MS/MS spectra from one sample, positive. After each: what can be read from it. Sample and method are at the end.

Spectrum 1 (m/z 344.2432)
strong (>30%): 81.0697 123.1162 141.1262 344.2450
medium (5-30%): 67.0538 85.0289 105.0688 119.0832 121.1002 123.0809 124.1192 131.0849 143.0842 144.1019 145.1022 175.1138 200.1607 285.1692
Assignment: Neutral losses: C3H9N to 285.1692. Formula candidates: C18H34NO5+ (score 0.68, explains 66%). If C18H34NO5+: peaks explained: 285.1692 C15H25O5+, 144.1019 C7H14NO2+, 143.0842 C11H11+, 141.1262 C9H17O+, 131.0849 C10H11+, 123.1162 C9H15+, 123.0809 C8H11O+, 121.1002 C9H13+, 105.0688 C8H9+, 85.0289 C4H5O2+, 81.0697 C6H9+, 67.0538 C5H7+. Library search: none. Eluted at 4.2 min.

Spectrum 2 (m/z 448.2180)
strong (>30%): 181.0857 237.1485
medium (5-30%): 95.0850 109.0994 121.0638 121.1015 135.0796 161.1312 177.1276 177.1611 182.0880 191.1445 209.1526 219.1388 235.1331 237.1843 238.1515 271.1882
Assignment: Ion formula probably C20H34NO10+. Eluted at 4.2 min.
Peak formulas, by exact mass: 237.1843 C15H25O2+; 237.1485 C14H21O3+; 235.1331 C14H19O3+; 209.1526 C13H21O2+; 181.0857 C10H13O3+; 177.1276 C12H17O+; 161.1312 C12H17+; 135.0796 C9H11O+; 121.1015 C9H13+; 121.0638 C8H9O+; 95.0850 C7H11+

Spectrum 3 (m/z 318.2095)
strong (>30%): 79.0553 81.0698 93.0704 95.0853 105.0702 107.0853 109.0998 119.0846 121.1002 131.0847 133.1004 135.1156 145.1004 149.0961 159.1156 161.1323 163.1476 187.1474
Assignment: Ion formula probably C16H32NO3S+. Eluted at 4.1 min.
Peak formulas, by exact mass: 187.1474 C14H19+ (C2H13NO3S lost); 163.1476 C12H19+ (C4H13NO3S lost); 161.1323 C12H17+ (C4H15NO3S lost); 159.1156 C12H15+ (C4H17NO3S lost); 149.0961 C10H13O+ (C6H19NO2S lost); 145.1004 C11H13+ (C5H19NO3S lost); 135.1156 C10H15+ (C6H17NO3S lost); 133.1004 C10H13+ (C6H19NO3S lost); 131.0847 C10H11+ (C6H21NO3S lost); 121.1002 C9H13+ (C7H19NO3S lost); 119.0846 C9H11+ (C7H21NO3S lost); 107.0853 C8H11+; 105.0702 C8H9+; 95.0853 C7H11+; 93.0704 C7H9+; 81.0698 C6H9+

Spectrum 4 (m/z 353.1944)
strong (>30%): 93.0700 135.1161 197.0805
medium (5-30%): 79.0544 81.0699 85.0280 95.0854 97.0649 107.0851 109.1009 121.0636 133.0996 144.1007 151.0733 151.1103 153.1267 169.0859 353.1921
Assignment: Ion formula probably C17H30NaO6+. This spectrum alone may not be enough to confirm it. Eluted at 4.3 min.
Peak formulas, by exact mass: 353.1921 precursor; 197.0805 C10H13O4+ (C7H17NaO2 lost); 169.0859 C9H13O3+ (C8H17NaO3 lost); 153.1267 C10H17O+; 151.1103 C10H15O+; 151.0733 C7H12NaO2+; 135.1161 C10H15+; 121.0636 C8H9O+; 109.1009 C8H13+; 107.0851 C8H11+; 97.0649 C6H9O+; 95.0854 C7H11+; 93.0700 C7H9+; 85.0280 C4H5O2+; 81.0699 C6H9+; 79.0544 C6H7+

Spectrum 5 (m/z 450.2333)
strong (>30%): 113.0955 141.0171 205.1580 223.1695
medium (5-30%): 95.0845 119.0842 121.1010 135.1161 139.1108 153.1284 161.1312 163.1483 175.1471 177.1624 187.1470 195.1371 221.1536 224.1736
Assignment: Ion formula probably C20H36NO10+. Eluted at 3.9 min.
Peak formulas, by exact mass: 223.1695 C14H23O2+; 221.1536 C14H21O2+; 205.1580 C14H21O+; 195.1371 C12H19O2+; 187.1470 C14H19+; 177.1624 C13H21+; 175.1471 C13H19+; 163.1483 C12H19+; 161.1312 C12H17+; 141.0171 C6H5O4+; 139.1108 C9H15O+; 135.1161 C10H15+; 121.1010 C9H13+; 119.0842 C9H11+; 113.0955 C7H13O+; 95.0845 C7H11+

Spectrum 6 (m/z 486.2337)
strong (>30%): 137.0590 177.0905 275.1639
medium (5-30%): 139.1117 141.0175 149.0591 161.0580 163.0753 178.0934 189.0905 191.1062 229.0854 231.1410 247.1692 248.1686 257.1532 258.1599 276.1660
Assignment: Ion C23H36NO10+, likely [M+NH4]+ of C23H32O10; structure open. Eluted at 4.3 min.
Peak formulas, by exact mass: 275.1639 C17H23O3+; 257.1532 C17H21O2+; 247.1692 C16H23O2+; 229.0854 C14H13O3+; 191.1062 C12H15O2+; 189.0905 C12H13O2+; 177.0905 C11H13O2+; 163.0753 C10H11O2+; 149.0591 C9H9O2+; 141.0175 C6H5O4+; 139.1117 C9H15O+; 137.0590 C8H9O2+

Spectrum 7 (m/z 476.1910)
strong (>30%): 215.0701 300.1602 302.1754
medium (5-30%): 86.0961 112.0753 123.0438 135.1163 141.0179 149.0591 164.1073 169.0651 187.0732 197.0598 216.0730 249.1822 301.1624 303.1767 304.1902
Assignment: Ion formula probably C24H30NO9+. Eluted at 4.2 min.
Peak formulas, by exact mass: 304.1902 C18H26NO3+ (C6H4O6 lost); 302.1754 C18H24NO3+ (C6H6O6 lost); 215.0701 C13H11O3+; 197.0598 C13H9O2+; 169.0651 C12H9O+; 164.1073 C10H14NO+; 149.0591 C9H9O2+; 141.0179 C6H5O4+; 135.1163 C10H15+; 123.0438 C7H7O2+; 112.0753 C6H10NO+; 86.0961 C5H12N+

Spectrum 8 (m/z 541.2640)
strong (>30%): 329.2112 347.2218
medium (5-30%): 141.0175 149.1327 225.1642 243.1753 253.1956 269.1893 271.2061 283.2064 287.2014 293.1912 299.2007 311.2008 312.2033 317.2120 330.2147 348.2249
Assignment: Tentatively CC12CCC(OC3OC(C(=O)O)C(O)C(O)C3O)CC1CCC1C2C(=O)CC2(C)C1CCC2(O)C(=O)CO or a related isomer (C27H40O11, [M+H]+). Eluted at 4.0 min.
Possible structures for C27H40O11 [M+H]+ (probability): CC12CCC(OC3OC(C(=O)O)C(O)C(O)C3O)CC1CCC1C2C(=O)CC2(C)C1CCC2(O)C(=O)CO: 33%; CC12CCC(O)CC1CCC1C2C(=O)CC2(C)C1CCC2(O)C(=O)COC1OC(C(=O)O)C(O)C(O)C1O: 23%; none of these: 44%
Peak formulas, by exact mass: 347.2218 C21H31O4+ (C6H10O7 lost); 329.2112 C21H29O3+; 311.2008 C21H27O2+; 299.2007 C20H27O2+; 271.2061 C19H27O+; 269.1893 C19H25O+; 149.1327 C11H17+; 141.0175 C6H5O4+

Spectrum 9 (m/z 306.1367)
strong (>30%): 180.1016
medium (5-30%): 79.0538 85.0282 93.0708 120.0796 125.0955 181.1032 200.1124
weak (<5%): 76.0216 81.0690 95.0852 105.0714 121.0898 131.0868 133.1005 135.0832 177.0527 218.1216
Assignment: Ion formula probably C16H21ClN3O+. This spectrum alone may not be enough to confirm it. Eluted at 4.1 min.

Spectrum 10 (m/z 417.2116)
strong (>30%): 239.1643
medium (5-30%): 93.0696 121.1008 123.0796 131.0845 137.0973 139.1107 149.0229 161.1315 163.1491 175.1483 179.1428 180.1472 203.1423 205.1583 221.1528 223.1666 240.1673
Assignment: Ion C20H33O9+, likely [M+H]+ of C20H32O9; structure open. Eluted at 4.0 min.
Peak formulas, by exact mass: 239.1643 C14H23O3+ (C6H10O6 lost); 221.1528 C14H21O2+ (C6H12O7 lost); 205.1583 C14H21O+; 203.1423 C14H19O+; 179.1428 C12H19O+; 175.1483 C13H19+; 161.1315 C12H17+; 149.0229 C8H5O3+; 139.1107 C9H15O+; 131.0845 C10H11+; 123.0796 C8H11O+; 121.1008 C9H13+; 93.0696 C7H9+

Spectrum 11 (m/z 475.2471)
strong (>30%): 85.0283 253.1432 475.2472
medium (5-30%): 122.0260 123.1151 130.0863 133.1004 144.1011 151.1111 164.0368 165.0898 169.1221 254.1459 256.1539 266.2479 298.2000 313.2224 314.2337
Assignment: Ion C22H39N2O7S+, likely [M+H]+ of C22H38N2O7S; structure open. Eluted at 4.0 min.
Possible structures for C22H38N2O7S [M+H]+ (probability): CCCCCC=CC(CC(=O)OC(CC(=O)[O-])C[N+](C)(C)C)SCC(NC(C)=O)C(=O)O (in silico): 17%; none of these: 83%
Peak formulas, by exact mass: 475.2472 precursor; 314.2337 C20H30N2O+•; 298.2000 C16H28NO4+ (C6H11NO3S lost); 266.2479 C17H32NO+; 256.1539 C13H22NO4+; 253.1432 C14H21O4+; 169.1221 C10H17O2+; 165.0898 C10H13O2+; 164.0368 C5H10NO3S+; 151.1111 C10H15O+; 144.1011 C7H14NO2+; 133.1004 C10H13+; 130.0863 C6H12NO2+; 122.0260 C3H8NO2S+; 85.0283 C4H5O2+

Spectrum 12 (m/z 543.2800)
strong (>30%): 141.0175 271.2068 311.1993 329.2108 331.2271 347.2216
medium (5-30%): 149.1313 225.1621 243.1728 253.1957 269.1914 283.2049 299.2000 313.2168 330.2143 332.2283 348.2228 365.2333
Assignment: Ion C27H43O11+, likely [M+H]+ of C27H42O11; structure open. Eluted at 4.0 min.
Possible structures for C27H42O11 [M+H]+ (probability): Cortolone-3-glucuronide, CC12CC(OC3OC(C(=O)O)C(O)C(O)C3O)CCC1CCC1C2C(=O)CC2(C)C1CCC2(O)C(O)CO: 27%; CC12CCC(O)CC1CCC1C2C(O)CC2(C)C1CCC2(O)C(=O)COC1OC(C(=O)O)C(O)C(O)C1O: 10%; CC12CCC(OC3OC(C(=O)O)C(O)C(O)C3O)CC1CCC1C2C(=O)CC2(C)C1CCC2(O)C(O)CO: 9%; CC12CCC(O)CC1CCC1C2C(=O)CC2(C)C1CCC2(OC(=O)C(O)C(O)C(O)C(O)CO)C(=O)CO: 5%; none of these: 49%
Peak formulas, by exact mass: 347.2216 C21H31O4+ (C6H12O7 lost); 331.2271 C21H31O3+; 329.2108 C21H29O3+; 299.2000 C20H27O2+; 283.2049 C20H27O+; 243.1728 C17H23O+; 225.1621 C17H21+; 149.1313 C11H17+; 141.0175 C6H5O4+

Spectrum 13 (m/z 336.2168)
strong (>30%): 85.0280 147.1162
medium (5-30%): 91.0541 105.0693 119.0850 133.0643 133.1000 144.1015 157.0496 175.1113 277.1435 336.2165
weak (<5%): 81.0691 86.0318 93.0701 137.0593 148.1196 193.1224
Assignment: Tentatively the lipid CAR 12:4 (C19H29NO4, [M+H]+). Eluted at 4.2 min.
Peak formulas, by exact mass: 336.2165 precursor; 277.1435 C16H21O4+ (C3H9N lost); 175.1113 C12H15O+ (C7H15NO3 lost); 157.0496 C7H9O4+ (C12H21N lost); 147.1162 C11H15+ (C8H15NO4 lost); 144.1015 C7H14NO2+ (C12H16O2 lost); 133.1000 C10H13+; 133.0643 C9H9O+; 119.0850 C9H11+; 105.0693 C8H9+; 91.0541 C7H7+; 85.0280 C4H5O2+

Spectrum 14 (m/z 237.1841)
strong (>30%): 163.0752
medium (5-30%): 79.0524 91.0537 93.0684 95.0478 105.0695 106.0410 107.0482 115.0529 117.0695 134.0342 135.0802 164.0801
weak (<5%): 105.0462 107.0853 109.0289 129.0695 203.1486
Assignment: Ion C15H25O2+, likely [M+H]+ of C15H24O2; structure open. Some main peaks are unassigned, so the spectrum may be mixed. Eluted at 4.3 min.

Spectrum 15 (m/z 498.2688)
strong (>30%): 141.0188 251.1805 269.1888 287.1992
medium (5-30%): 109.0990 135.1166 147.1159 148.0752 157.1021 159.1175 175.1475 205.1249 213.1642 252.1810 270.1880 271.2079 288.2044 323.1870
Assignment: Composition C25H40NO9+; not identified further. This scan alone may not settle the call. Eluted at 4.2 min.

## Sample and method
Organism or sample type: Homo sapiens
Instrument: maXis
Material: urine
Treatment: flash freeze
Dataset: Urine Storage Study 5.16.22
MassIVE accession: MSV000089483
